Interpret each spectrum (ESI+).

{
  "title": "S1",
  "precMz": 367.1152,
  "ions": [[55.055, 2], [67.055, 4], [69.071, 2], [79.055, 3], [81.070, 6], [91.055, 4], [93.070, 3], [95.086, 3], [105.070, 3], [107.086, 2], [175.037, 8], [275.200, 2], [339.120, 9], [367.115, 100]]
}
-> Losses from the precursor: CO to 339.120. Candidate ion formulas, none certain: C14H24O9P+, score 0.53. If right, neutral C14H23O9P, [M+H]+. Assuming C14H24O9P+: fragment formulas: 339.120 C13H24O8P+, 175.037 C3H12O6P+, 107.086 C8H11+, 105.070 C8H9+, 95.086 C7H11+, 93.070 C7H9+, 91.055 C7H7+, 81.070 C6H9+, 79.055 C6H7+, 69.071 C5H9+, 67.055 C5H7+, 55.055 C4H7+. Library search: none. Collision energy 27.5.

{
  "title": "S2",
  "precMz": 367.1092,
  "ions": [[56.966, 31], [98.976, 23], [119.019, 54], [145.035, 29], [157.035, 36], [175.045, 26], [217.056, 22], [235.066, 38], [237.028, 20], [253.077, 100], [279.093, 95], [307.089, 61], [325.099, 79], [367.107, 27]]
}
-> Losses from the precursor: C2H2O to 325.099, C2H4O2 to 307.089, C5H8O4 to 235.066. No formula scored well. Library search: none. Collision energy 27.5.

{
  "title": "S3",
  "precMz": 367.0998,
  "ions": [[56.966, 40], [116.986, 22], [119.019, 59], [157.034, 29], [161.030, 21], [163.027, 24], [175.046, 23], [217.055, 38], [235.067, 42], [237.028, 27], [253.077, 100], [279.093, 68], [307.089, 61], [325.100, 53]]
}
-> No formula scored well. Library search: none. Collision energy 27.5.

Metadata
Species named by the depositors: Indigofera bungeana
MS platform: Q Exactive
Title: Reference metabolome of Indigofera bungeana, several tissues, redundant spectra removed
